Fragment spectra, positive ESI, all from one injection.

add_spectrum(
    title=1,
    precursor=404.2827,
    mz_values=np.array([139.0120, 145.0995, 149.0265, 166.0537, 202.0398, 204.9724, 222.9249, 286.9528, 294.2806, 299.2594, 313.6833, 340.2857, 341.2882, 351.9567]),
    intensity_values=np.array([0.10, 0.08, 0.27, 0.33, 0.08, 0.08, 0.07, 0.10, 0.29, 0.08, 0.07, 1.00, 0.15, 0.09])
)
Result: Best ion formula, uncertain: C21H42NO4S+. Retention time: 6.9 min.

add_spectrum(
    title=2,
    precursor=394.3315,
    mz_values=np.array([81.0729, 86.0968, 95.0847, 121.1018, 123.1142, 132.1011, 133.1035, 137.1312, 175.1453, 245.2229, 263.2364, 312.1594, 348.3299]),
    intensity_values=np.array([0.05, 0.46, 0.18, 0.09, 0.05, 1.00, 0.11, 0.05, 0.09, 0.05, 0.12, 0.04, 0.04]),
    ann=["", "C5H12N+", "C7H11+", "C9H13+", "", "C6H14NO2+", "", "", "", "", "C18H31O+", "", ""]
)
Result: Likely the lipid FA 18:2 amide of leucine (C24H43NO3, [M+H]+). This scan alone may not settle the call. Retention time: 7.9 min.

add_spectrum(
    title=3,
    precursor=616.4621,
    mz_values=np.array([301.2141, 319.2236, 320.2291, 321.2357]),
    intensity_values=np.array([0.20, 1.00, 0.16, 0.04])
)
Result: Best ion formula, uncertain: C36H64NaO6+. The selected precursor is its M+1 isotope peak. Retention time: 6.5 min.

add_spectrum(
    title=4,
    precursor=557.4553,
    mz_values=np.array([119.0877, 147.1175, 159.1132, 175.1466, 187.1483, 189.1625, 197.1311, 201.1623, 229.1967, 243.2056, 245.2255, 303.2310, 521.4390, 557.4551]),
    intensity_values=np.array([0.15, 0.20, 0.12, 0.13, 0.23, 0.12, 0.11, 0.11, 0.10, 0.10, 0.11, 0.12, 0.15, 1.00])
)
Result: Composition C36H61O4+; not identified further. Retention time: 6.5 min.

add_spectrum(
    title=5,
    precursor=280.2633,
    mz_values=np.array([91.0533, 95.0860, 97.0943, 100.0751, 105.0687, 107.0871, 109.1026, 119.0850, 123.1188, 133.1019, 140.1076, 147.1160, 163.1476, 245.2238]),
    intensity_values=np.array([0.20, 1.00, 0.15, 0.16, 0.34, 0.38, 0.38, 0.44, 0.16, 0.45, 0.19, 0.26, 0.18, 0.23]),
    ann=["C7H7+", "C7H11+", "", "C5H10NO+", "C8H9+", "", "", "C9H11+", "", "C10H13+", "C8H14NO+", "C11H15+", "C12H19+", ""]
)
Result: A weak lead: FA 18:2 amide, C18H33NO, [M+H]+. This scan alone may not settle the call. Retention time: 7.4 min.

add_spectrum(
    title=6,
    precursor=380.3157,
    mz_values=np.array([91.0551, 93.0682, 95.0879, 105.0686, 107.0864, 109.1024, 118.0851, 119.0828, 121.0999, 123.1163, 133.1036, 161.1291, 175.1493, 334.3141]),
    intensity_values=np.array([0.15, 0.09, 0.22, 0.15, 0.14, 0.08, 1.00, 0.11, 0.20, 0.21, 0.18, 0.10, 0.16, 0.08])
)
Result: Composition C23H42NO3+; not identified further. This scan alone may not settle the call. Retention time: 7.7 min.

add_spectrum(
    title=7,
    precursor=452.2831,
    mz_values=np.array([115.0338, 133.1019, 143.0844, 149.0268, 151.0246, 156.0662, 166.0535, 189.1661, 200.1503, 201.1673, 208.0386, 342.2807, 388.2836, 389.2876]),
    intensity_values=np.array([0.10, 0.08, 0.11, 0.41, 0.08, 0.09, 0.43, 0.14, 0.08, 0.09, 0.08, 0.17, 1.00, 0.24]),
    ann=["", "C10H13+", "C11H11+", "C5H9O3S+", "", "C7H10NO3+", "C5H12NO3S+", "C11H25S+", "", "C12H25S+", "", "", "C24H38NO3+ loss of CH4OS", ""]
)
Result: Best ion formula, uncertain: C25H42NO4S+. Retention time: 6.7 min.

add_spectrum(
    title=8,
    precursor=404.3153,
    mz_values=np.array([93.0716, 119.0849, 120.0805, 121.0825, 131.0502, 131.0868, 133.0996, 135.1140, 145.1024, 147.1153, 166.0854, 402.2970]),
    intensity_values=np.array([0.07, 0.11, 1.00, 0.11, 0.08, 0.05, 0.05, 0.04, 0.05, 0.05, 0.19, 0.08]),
    ann=["", "C9H11+", "C8H10N+", "", "", "", "", "", "", "", "C9H12NO2+", ""]
)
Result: [M+H]+ of C25H41NO3; probably Phe-C16:0, CCCCCCCCCCCCCCCC(=O)NC(Cc1ccccc1)C(=O)O or a near isomer. Likely class: Carboxylic acids and derivatives. Retention time: 7.7 min.
Candidates for C25H41NO3 [M+H]+, with the chance of each: Phe-C16:0, CCCCCCCCCCCCCCCC(=O)NC(Cc1ccccc1)C(=O)O, p=0.47; not listed, p=0.53

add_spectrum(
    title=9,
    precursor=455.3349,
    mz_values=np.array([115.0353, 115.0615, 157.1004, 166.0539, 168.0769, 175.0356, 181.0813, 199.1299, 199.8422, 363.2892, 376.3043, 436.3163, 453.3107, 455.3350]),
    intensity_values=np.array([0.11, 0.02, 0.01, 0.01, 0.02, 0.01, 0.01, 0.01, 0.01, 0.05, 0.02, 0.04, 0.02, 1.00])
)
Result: Best ion formula, uncertain: C24H48NaO6+. This scan alone may not settle the call. Retention time: 7.2 min.

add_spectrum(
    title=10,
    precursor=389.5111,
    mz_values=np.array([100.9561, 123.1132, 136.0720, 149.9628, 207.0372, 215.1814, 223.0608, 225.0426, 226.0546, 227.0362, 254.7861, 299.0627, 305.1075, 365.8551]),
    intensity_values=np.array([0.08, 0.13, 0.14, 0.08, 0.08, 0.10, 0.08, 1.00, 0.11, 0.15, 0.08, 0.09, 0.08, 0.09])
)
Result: Formula: undetermined. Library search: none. Retention time: 6.9 min.

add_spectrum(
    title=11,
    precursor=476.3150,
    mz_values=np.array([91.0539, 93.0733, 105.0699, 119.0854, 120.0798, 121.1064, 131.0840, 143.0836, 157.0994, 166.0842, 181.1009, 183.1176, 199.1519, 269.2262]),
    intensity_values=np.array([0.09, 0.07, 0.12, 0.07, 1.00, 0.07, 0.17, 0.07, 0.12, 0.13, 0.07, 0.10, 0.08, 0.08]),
    ann=["C7H7+", "", "C8H9+", "C9H11+", "C8H10N+", "", "", "", "", "", "C14H13+", "", "", "C20H29+"]
)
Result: Ion C31H42NO3+, likely [M+H]+ of C31H41NO3; structure open. This scan alone may not settle the call. Retention time: 7.8 min.

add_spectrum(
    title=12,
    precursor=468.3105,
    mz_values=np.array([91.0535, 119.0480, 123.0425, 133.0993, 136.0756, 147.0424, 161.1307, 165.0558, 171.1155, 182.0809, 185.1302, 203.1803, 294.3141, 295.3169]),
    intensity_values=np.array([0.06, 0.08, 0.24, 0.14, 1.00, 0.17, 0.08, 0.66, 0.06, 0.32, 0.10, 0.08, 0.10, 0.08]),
    ann=["C7H7+", "C8H7O+", "", "", "C8H10NO+", "", "", "", "", "C9H12NO3+", "", "", "", ""]
)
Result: Likely the lipid FA 20:4 amide of tyrosine (C29H41NO4, [M+H]+). This scan alone may not settle the call. Retention time: 7.3 min.

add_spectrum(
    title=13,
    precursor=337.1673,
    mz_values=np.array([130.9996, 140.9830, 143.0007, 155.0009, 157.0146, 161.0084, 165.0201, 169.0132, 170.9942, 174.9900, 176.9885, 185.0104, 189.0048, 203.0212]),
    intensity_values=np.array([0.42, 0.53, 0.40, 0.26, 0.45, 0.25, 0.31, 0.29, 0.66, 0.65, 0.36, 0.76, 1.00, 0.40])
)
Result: Reads as metal adduct ion. Retention time: 7.9 min.

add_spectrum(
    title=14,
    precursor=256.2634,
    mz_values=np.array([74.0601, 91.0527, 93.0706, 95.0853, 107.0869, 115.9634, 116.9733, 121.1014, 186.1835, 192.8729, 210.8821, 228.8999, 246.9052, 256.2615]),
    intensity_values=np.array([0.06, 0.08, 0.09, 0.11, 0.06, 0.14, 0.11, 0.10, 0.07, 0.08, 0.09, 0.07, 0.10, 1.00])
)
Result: Low-mass fragments fit 74.0601 C3H8NO+. Formula: undetermined. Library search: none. Retention time: 7.7 min.

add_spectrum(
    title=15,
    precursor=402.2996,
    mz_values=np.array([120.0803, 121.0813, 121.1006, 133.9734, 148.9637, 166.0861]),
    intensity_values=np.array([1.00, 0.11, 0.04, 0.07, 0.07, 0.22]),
    ann=["C8H10N+", "", "C9H13+", "", "", "C9H12NO2+"]
)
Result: Likely the lipid FA 16:1 amide of phenylalanine (C25H39NO3, [M+H]+). Retention time: 7.8 min.

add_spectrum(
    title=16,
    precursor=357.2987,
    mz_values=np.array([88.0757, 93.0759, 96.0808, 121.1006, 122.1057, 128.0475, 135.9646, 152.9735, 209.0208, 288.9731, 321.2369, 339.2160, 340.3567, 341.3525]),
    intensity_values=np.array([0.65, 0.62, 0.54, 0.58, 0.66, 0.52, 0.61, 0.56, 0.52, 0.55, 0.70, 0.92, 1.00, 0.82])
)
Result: Best ion formula, uncertain: C21H41O4+. This scan alone may not settle the call. Much of the strong signal is not assigned to this ion. Retention time: 7.0 min.

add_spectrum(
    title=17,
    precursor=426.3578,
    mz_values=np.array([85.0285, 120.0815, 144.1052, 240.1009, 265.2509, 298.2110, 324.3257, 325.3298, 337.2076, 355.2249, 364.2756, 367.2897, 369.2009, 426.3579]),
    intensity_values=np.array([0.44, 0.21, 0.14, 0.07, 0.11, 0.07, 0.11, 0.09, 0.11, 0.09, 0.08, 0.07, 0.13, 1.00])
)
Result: Best ion formula, uncertain: C25H48NO4+. Retention time: 6.8 min.

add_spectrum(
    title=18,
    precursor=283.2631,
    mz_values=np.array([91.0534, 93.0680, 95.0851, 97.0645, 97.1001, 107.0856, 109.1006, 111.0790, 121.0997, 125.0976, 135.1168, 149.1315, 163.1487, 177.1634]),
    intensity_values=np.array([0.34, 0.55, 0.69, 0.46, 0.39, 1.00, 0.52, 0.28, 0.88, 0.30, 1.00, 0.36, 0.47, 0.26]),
    ann=["C7H7+", "", "C7H11+", "C6H9O+", "C7H13+", "C8H11+", "C8H13+", "", "", "", "C10H15+", "C11H17+", "", ""]
)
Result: Ion C18H35O2+, likely [M+H]+ of C18H34O2; structure open. Likely class: Fatty Acyls. Retention time: 7.1 min.

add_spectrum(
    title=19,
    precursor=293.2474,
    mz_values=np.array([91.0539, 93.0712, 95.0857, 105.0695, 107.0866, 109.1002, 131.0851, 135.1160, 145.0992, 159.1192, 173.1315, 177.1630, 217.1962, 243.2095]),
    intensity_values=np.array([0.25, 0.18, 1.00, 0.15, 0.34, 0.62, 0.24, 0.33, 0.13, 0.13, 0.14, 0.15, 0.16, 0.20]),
    ann=["C7H7+", "", "C7H11+", "C8H9+", "", "C8H13+", "C10H11+", "C10H15+", "", "", "", "C13H21+", "", "C18H27+ loss of CH6O2"]
)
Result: Ion C19H33O2+, likely [M+H]+ of C19H32O2; structure open. Likely class: Fatty Acyls. This scan alone may not settle the call. Retention time: 7.4 min.

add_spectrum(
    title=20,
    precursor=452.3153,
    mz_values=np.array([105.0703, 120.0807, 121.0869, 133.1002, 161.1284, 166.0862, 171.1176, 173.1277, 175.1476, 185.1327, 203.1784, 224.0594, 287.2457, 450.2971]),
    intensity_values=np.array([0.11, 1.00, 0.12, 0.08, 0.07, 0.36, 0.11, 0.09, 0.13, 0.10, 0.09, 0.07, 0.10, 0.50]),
    ann=["C8H9+", "C8H10N+", "", "C10H13+", "", "C9H12NO2+", "", "", "C13H19+", "C14H17+", "C15H23+", "", "", ""]
)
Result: Likely the lipid FA 20:4 amide of phenylalanine (C29H41NO3, [M+H]+). This scan alone may not settle the call. Retention time: 7.9 min.

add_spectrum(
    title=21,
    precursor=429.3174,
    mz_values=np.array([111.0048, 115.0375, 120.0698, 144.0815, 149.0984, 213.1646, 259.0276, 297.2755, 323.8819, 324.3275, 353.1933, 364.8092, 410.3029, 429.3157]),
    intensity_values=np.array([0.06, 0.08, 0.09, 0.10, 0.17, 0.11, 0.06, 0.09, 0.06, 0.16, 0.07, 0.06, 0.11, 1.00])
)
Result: Precursor loses C5H8O4 to 297.2755. Formula: undetermined. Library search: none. Retention time: 7.0 min.

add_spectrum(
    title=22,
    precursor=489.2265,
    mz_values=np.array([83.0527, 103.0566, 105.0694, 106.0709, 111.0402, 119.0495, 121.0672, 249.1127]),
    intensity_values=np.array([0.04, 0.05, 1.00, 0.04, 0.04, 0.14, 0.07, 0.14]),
    ann=["", "", "C8H9+", "", "", "C8H7O+", "", "C14H17O4+"]
)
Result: Best ion formula, uncertain: C30H33O6+. This ion alone may not settle the call. Retention time: 7.5 min.

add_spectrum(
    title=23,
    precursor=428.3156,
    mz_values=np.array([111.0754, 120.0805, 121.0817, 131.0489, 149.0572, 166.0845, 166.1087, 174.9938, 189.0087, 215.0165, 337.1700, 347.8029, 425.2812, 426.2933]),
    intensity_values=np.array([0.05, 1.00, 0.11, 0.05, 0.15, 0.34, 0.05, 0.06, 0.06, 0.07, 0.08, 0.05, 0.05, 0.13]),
    ann=["", "C8H10N+", "", "C9H7O+", "", "", "", "", "", "", "", "", "", ""]
)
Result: Likely the lipid FA 18:2 amide of phenylalanine (C27H41NO3, [M+H]+). Retention time: 8.0 min.

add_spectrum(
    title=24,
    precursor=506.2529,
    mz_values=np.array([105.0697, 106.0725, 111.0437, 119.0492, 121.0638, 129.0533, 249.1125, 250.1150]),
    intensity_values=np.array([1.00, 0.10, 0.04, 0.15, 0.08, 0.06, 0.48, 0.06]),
    ann=["C8H9+", "", "C6H7O2+", "C8H7O+", "C8H9O+", "", "C14H17O4+", ""]
)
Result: [M+NH4]+ of C30H32O6; a weak lead is Cc1ccc(C2OCC(C3OC(c4ccc(C)cc4)OC4COC(c5ccc(C)cc5)OC43)O2)cc1 or something close to it. Retention time: 7.5 min.
Candidates for C30H32O6 [M+NH4]+, with the chance of each: Cc1ccc(C2OCC(C3OC(c4ccc(C)cc4)OC4COC(c5ccc(C)cc5)OC43)O2)cc1, p=0.19; not listed, p=0.81

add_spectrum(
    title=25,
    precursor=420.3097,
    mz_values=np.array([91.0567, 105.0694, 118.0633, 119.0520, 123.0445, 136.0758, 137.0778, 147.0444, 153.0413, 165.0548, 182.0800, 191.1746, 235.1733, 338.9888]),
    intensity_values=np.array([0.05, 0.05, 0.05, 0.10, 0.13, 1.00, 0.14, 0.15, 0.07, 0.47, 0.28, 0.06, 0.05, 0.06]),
    ann=["", "C8H9+", "", "", "C7H7O2+", "C8H10NO+", "", "C9H7O2+", "", "C9H9O3+", "C9H12NO3+", "", "", ""]
)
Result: [M+H]+ of C25H41NO4; probably Tyr-C16:0, CCCCCCCCCCCCCCCC(=O)NC(Cc1ccc(O)cc1)C(=O)O or a near isomer. Likely class: Carboxylic acids and derivatives. Retention time: 7.5 min.
Candidates for C25H41NO4 [M+H]+, with the chance of each: Tyr-C16:0, CCCCCCCCCCCCCCCC(=O)NC(Cc1ccc(O)cc1)C(=O)O, p=0.38; not listed, p=0.62

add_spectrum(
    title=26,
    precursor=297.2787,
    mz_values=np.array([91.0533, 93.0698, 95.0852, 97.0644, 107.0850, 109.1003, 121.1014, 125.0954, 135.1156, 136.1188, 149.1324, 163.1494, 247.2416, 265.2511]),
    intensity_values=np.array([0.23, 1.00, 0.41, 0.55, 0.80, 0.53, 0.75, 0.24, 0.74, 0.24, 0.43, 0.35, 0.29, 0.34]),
    ann=["C7H7+", "C7H9+", "C7H11+", "C6H9O+", "C8H11+", "C8H13+", "C9H13+", "C8H13O+", "", "", "C11H17+", "", "C18H31+ loss of CH6O2", ""]
)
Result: Ion C19H37O2+, likely [M+H]+ of C19H36O2; structure open. Likely class: Fatty Acyls. Retention time: 8.0 min.

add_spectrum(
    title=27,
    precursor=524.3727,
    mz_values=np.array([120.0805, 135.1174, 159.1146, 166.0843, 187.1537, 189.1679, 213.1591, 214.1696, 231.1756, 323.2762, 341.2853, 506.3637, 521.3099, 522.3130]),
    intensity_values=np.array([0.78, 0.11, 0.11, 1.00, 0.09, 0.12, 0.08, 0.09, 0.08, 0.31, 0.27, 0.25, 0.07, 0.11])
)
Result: Best ion formula, uncertain: C26H55NO7P+. This scan alone may not settle the call. Retention time: 7.0 min.

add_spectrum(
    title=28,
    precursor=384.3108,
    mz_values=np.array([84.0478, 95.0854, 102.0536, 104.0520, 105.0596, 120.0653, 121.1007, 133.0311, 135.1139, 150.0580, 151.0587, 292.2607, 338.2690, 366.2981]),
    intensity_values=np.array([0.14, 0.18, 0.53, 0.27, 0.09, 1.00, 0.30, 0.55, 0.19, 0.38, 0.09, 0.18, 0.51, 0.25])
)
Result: Composition C22H42NO4+; not identified further. This scan alone may not settle the call. Retention time: 7.5 min.

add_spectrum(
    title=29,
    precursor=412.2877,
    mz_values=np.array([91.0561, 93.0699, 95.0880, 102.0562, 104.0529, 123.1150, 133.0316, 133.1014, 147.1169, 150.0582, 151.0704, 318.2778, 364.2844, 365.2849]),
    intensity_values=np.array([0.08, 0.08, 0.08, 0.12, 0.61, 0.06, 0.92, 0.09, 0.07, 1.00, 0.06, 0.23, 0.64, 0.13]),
    ann=["", "C7H9+", "", "", "C4H10NS+", "", "C5H9O2S+", "C10H13+", "C11H15+", "C5H12NO2S+", "", "C21H36NO+ loss of C2H6O2S", "C22H38NO3+ loss of CH4S", ""]
)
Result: A weak lead: FA 18:2 amide of methionine, C23H41NO3S, [M+H]+. Retention time: 7.6 min.

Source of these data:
Species: Mus musculus
Mass spectrometer: impact
Sample metadata: material: caecum tissue; health: healthy; extract: methanol-water (1:1); method: C18 RP-UHPLC, Bruker Maxis Impact, positive ESI
Study: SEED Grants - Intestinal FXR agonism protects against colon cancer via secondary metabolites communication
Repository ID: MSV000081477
